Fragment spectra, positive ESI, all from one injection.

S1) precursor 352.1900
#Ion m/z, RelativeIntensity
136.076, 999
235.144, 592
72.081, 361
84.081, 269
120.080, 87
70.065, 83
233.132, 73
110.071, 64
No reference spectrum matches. Candidate ion formulas, none certain: C14H30N3O5S+, score 0.76. Top candidate: [M+H]+ of C14H29N3O5S. Assuming C14H30N3O5S+: fragment formulas: 235.144 C13H19N2O2+, 233.132 C10H21N2O2S+, 136.076 C8H10NO+, 120.080 C8H10N+, 110.071 C5H8N3+, 84.081 C5H10N+, 72.081 C4H10N+, 70.065 C4H8N+. RT 37 s.

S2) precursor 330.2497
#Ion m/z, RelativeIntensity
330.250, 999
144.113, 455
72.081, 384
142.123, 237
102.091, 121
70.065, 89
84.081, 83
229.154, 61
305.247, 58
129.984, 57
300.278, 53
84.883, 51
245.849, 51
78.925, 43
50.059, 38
Ion formula probably C15H32N5O3+. Estimated probability 0.75. RT 90 s.
Fragment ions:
  70.065 C4H8N+
  72.081 C4H10N+
  84.081 C5H10N+
  102.091 C5H12NO+
  142.123 C8H16NO+ (loss of C7H16N4O2)
  144.113 C6H14N3O+ (loss of C9H18N2O2)
  229.154 C11H21N2O3+ (loss of C4H11N3)
  330.250 C15H32N5O3+ (precursor)

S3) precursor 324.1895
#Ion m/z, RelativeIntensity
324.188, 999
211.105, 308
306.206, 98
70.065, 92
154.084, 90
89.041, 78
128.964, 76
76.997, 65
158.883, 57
Ion formula probably C14H27N3NaO4+. Estimated probability 0.65. RT 128 s.
Possible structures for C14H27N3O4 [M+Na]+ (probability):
  CC(C)CC(N)C(=O)NCC(=O)NC(CC(C)C)C(=O)O: 0.15
  not listed: 0.85
Fragment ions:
  70.065 C4H8N+
  154.084 C6H13NNaO2+ (loss of C8H14N2O2)
  211.105 C8H16N2NaO3+ (loss of C6H11NO)
  324.188 C14H27N3NaO4+ (precursor)

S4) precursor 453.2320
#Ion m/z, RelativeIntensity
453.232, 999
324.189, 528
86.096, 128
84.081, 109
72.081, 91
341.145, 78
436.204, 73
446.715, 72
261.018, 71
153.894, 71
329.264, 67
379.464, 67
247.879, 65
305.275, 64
Ion formula probably C19H34N4NaO7+. Estimated probability 0.55. RT 142 s.
Possible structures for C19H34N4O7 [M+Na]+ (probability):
  CC(=O)NC(CC(C)C)C(=O)NC(CCCCNC(=O)CCC(N)C(=O)O)C(=O)O (in silico): 0.10
  not listed: 0.90
Fragment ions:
  72.081 C4H10N+
  84.081 C5H10N+
  86.096 C5H12N+
  324.189 C14H27N3NaO4+ (loss of C5H7NO3)
  436.204 C19H31N3NaO7+ (loss of NH3)
  453.232 C19H34N4NaO7+ (precursor)

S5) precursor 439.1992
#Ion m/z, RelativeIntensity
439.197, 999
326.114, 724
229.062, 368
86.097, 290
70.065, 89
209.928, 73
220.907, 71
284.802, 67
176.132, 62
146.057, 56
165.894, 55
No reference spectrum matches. Formula: undetermined. By mass alone: 86.097 C5H12N+, 70.065 C4H8N+. Commonly read as 86.097 (leucine or isoleucine immonium), though other structures fit. RT 166 s.

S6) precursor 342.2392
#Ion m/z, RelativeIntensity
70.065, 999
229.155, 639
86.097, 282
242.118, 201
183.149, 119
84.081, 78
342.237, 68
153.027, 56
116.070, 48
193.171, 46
Ion C17H32N3O4+, likely [M+H]+ of C17H31N3O4; structure open. Class: Carboxylic acids and derivatives. Estimated probability 0.96. RT 171 s.
Possible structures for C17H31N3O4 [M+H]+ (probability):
  diprotin A, CCC(C)C(N)C(=O)N1CCCC1C(=O)NC(C(=O)O)C(C)CC: 0.13
  Ile-Leu-Pro, CCC(C)C(N)C(=O)NC(CC(C)C)C(=O)N1CCCC1C(=O)O: 0.05
  Ile-Ile-Pro, CCC(C)C(N)C(=O)NC(C(=O)N1CCCC1C(=O)O)C(C)CC: 0.04
  not listed: 0.78
Fragment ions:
  70.065 C4H8N+
  84.081 C5H10N+
  86.097 C5H12N+
  183.149 C10H19N2O+ (loss of C7H13NO3)
  193.171 C12H21N2+ (loss of C5H11NO4)
  229.155 C11H21N2O3+ (loss of C6H11NO)
  342.237 C17H32N3O4+ (precursor)

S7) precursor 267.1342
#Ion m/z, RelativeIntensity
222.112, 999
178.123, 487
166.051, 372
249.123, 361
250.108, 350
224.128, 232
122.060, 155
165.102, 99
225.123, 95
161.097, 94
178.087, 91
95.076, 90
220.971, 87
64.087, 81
Ion formula probably C13H19N2O4+. Estimated probability 0.60. RT 173 s.
Fragment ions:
  122.060 C7H8NO+ (loss of C6H11NO3)
  165.102 C9H13N2O+ (loss of C4H6O3)
  166.051 C8H8NO3+ (loss of C5H11NO)
  178.087 C10H12NO2+ (loss of C3H7NO2)
  178.123 C11H16NO+ (loss of C2H3NO3)
  222.112 C12H16NO3+ (loss of CH3NO)
  224.128 C12H18NO3+ (loss of HNCO)
  225.123 C11H17N2O3+ (loss of C2H2O)
  249.123 C13H17N2O3+ (loss of H2O)
  250.108 C13H16NO4+ (loss of NH3)

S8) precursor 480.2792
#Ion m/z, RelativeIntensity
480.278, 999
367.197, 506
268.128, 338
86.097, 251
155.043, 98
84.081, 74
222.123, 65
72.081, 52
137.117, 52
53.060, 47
Ion C21H39N5NaO6+, likely [M+Na]+ of C21H39N5O6; structure open. Estimated probability 0.86. RT 183 s.
Fragment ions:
  72.081 C4H10N+
  84.081 C5H10N+
  86.097 C5H12N+
  155.043 C4H8N2NaO3+
  268.128 C10H19N3NaO4+
  480.278 C21H39N5NaO6+ (precursor)

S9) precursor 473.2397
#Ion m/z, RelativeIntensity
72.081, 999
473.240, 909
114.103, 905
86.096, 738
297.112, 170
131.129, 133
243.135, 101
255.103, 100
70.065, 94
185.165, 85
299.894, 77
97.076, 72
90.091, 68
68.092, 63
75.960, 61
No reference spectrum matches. Candidate ion formulas, none certain: C24H33N4O6+, score 0.26. By mass alone: 131.129 C5H15N4+, 114.103 C5H12N3+, 97.076 C5H9N2+, 90.091 C4H12NO+, 86.096 C5H12N+, 72.081 C4H10N+, 70.065 C4H8N+. Commonly read as 86.096 (leucine or isoleucine immonium), though other structures fit. RT 186 s.

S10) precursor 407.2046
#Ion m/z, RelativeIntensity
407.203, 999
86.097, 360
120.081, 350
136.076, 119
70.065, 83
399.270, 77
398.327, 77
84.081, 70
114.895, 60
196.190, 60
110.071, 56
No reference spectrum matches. Formula: undetermined. By mass alone: 136.076 C8H10NO+, 120.081 C8H10N+, 110.071 C5H8N3+, 86.097 C5H12N+, 84.081 C5H10N+, 70.065 C4H8N+. Commonly read as 136.076 (tyrosine immonium), 120.081 (phenylalanine immonium), 110.071 (histidine immonium), though other structures fit. RT 188 s.

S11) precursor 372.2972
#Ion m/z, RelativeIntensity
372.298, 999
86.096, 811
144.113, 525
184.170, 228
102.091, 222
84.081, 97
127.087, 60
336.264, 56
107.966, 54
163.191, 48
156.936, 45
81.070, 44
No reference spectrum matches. Candidate ion formulas, none certain: C18H38N5O3+, score 0.49. By mass alone: 144.113 C6H14N3O+, 127.087 C6H11N2O+, 102.091 C5H12NO+, 86.096 C5H12N+, 84.081 C5H10N+, 81.070 C6H9+. Commonly read as 86.096 (leucine or isoleucine immonium), though other structures fit. RT 202 s.

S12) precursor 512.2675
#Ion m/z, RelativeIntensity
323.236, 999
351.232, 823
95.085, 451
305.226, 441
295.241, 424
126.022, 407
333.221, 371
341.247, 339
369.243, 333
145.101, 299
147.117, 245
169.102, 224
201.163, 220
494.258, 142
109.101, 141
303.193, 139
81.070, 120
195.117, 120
Ion C26H42NO7S+, likely [M+H]+ of C26H41NO7S; structure open. Class: Steroids and steroid derivatives. Estimated probability 0.74. RT 235 s.
Fragment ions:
  81.070 C6H9+
  95.085 C7H11+
  109.101 C8H13+
  126.022 C2H8NO3S+
  145.101 C11H13+
  147.117 C11H15+
  169.102 C13H13+
  195.117 C15H15+
  201.163 C15H21+
  295.241 C22H31+
  305.226 C23H29+
  323.236 C23H31O+ (loss of C3H11NO6S)
  333.221 C24H29O+ (loss of C2H13NO6S)
  341.247 C23H33O2+ (loss of C3H9NO5S)
  351.232 C24H31O2+ (loss of C2H11NO5S)
  369.243 C24H33O3+ (loss of C2H9NO4S)
  494.258 C26H40NO6S+ (loss of H2O)

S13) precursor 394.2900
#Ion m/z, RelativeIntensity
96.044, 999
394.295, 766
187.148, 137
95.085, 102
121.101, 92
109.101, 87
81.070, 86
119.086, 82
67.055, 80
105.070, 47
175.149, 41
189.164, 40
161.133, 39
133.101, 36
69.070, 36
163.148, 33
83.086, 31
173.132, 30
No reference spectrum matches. Formula: undetermined. By mass alone: 121.101 C9H13+, 119.086 C9H11+, 109.101 C8H13+, 96.044 C5H6NO+, 95.085 C7H11+, 81.070 C6H9+, 67.055 C5H7+. RT 348 s.

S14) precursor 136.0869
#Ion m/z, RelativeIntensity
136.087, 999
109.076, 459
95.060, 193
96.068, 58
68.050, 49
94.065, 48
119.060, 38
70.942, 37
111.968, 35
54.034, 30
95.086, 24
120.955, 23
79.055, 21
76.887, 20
Composition C7H10N3+; not identified further. A better scan would help confirm this. Estimated probability 0.98. RT 530 s.
Fragment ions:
  54.034 C3H4N+ (loss of C4H6N2)
  68.050 C4H6N+ (loss of C3H4N2)
  79.055 C6H7+ (loss of CH3N3)
  94.065 C6H8N+ (loss of CH2N2)
  95.060 C5H7N2+ (loss of C2H3N)
  109.076 C6H9N2+ (loss of HCN)
  119.060 C7H7N2+ (loss of NH3)
  136.087 C7H10N3+ (precursor)

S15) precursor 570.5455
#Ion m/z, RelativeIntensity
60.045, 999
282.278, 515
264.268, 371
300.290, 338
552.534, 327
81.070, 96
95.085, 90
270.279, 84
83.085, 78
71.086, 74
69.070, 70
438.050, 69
A weak lead: Cer 35:0;O3, C35H71NO4, [M+H]+. Estimated probability 0.52. RT 626 s.
Fragment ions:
  60.045 C2H6NO+
  69.070 C5H9+
  71.086 C5H11+
  81.070 C6H9+
  83.085 C6H11+
  95.085 C7H11+
  264.268 C18H34N+
  270.279 C17H36NO+
  282.278 C18H36NO+
  300.290 C18H38NO2+
  552.534 C35H70NO3+ (loss of H2O)

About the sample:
Organism or sample type: Rattus norvegicus
Acquired on: Q Exactive
Extract: 50% MeOH
Setting: site MI
Method: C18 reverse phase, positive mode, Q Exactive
Material: cecum
Project: CMI - SEED - Cecum Metabolomics
